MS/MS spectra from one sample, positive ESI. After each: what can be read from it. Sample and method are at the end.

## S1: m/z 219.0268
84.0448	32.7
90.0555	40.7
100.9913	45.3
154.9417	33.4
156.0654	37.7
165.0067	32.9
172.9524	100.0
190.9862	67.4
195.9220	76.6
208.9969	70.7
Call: Fragments with one fitting formula: 90.0555 C3H8NO2+, 84.0448 C4H6NO+. No confident formula. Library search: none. Retention time: 0.7 min.

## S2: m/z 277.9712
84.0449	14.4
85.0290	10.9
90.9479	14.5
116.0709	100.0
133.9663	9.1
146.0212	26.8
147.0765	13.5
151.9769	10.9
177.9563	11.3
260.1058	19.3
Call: Reads as inorganic or metal-containing ion. A better scan would help confirm this. Confidence 0.78. Retention time: 0.8 min.

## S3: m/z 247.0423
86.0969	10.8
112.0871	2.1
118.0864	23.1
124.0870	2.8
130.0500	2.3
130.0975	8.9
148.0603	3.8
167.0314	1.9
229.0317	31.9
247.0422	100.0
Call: Losses from the precursor: H2O to 229.0317. Tentative formulas, best first: C5H15N2O5S2+ 0.19. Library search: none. Retention time: 0.6 min.

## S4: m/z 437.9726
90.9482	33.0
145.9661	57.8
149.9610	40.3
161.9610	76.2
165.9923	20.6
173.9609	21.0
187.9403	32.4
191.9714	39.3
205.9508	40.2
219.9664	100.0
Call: Reads as inorganic or metal-containing ion. Confidence 0.80. Retention time: 0.8 min.

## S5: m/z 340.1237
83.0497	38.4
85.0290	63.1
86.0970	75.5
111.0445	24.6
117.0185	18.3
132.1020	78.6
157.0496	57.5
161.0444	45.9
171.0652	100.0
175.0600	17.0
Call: Ion formula probably C12H22NO10+. Confidence 0.53. Retention time: 0.8 min.
Assigned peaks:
  83.0497: C5H7O+
  85.0290: C4H5O2+
  111.0445: C6H7O2+
  117.0185: C4H5O4+
  157.0496: C7H9O4+
  161.0444: C6H9O5+
  171.0652: C8H11O4+
  175.0600: C7H11O5+

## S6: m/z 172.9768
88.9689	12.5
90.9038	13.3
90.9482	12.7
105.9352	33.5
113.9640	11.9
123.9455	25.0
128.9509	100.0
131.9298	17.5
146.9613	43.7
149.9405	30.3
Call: Reads as inorganic or metal-containing ion. Confidence 0.80. Retention time: 0.8 min.

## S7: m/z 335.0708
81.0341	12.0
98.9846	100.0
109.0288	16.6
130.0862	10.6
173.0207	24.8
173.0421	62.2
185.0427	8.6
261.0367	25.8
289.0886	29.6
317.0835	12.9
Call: Fragments with one fitting formula: 130.0862 C6H12NO2+, 109.0288 C6H5O2+, 81.0341 C5H5O+. No confident formula. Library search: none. Retention time: 0.7 min.

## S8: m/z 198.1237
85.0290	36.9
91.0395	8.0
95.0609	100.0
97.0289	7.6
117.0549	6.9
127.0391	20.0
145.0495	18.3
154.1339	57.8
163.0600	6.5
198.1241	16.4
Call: Losses from the precursor: CO2 to 154.1339. Tentative formulas, best first: C9H16N3O2+ 0.61. If C9H16N3O2+: assigned ions: 154.1339 C8H16N3+, 97.0289 C5H5O2+, 95.0609 C5H7N2+, 85.0290 C4H5O2+. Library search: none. Retention time: 0.7 min.

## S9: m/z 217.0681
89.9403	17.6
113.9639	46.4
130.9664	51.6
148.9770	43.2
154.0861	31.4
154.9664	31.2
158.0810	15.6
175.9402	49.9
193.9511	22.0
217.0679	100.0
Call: Ion formula probably C7H14NaO6+. A better scan would help confirm this. Much of the strong signal is not assigned to this ion. Retention time: 0.8 min.

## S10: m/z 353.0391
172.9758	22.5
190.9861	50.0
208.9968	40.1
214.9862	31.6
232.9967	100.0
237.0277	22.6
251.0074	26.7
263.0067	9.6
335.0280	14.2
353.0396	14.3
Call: Reads as metal adduct ion. Confidence 0.87. Retention time: 0.8 min.

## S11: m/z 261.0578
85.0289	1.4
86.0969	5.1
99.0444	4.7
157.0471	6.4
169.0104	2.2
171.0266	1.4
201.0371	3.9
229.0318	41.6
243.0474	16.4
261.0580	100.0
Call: Losses from the precursor: H2O to 243.0474, CH4O to 229.0318. Fragments with one fitting formula: 99.0444 C5H7O2+. No confident formula. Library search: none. Retention time: 0.7 min.

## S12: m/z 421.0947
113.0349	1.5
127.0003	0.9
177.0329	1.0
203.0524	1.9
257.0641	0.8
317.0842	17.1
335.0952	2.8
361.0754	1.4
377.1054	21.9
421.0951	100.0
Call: C14H22NaO13+; most likely C14H22O13 as [M+Na]+. No structure assigned. Confidence 0.79. Retention time: 0.8 min.
Assigned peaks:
  203.0524: C6H12NaO6+
  317.0842: C11H18NaO9+
  335.0952: C11H20NaO10+
  361.0754: C12H18NaO11+
  377.1054: C13H22NaO11+
  421.0951: C14H22NaO13+ (precursor)

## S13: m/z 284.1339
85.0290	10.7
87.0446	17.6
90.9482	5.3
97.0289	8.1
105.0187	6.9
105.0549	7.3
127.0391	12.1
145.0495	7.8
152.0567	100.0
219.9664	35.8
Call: The ion is C10H22NO8+. A better scan would help confirm this. Retention time: 0.7 min.

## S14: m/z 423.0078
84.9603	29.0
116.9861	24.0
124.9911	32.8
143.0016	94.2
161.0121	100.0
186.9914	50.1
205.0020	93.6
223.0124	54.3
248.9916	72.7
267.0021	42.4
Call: Reads as metal adduct ion. Confidence 0.62. Retention time: 0.8 min.

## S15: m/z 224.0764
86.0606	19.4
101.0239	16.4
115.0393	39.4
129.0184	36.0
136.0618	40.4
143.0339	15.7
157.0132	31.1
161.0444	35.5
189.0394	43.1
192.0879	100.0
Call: C7H14NO7+; most likely C7H10O7 as [M+NH4]+. No structure assigned. Confidence 0.99. Retention time: 0.7 min.
Assigned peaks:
  101.0239: C4H5O3+
  115.0393: C5H7O3+
  129.0184: C5H5O4+
  143.0339: C6H7O4+
  157.0132: C6H5O5+
  161.0444: C6H9O5+
  189.0394: C7H9O6+

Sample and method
Organism: Stachytarpheta cayennensis
Instrument: Q Exactive
Sample: method: C18 reverse phase, positive mode, Q Exactive; extract: methanol-water (4:1); material: plant; latitude and longitude as deposited: 21.64 N, 158.06 W
Dataset: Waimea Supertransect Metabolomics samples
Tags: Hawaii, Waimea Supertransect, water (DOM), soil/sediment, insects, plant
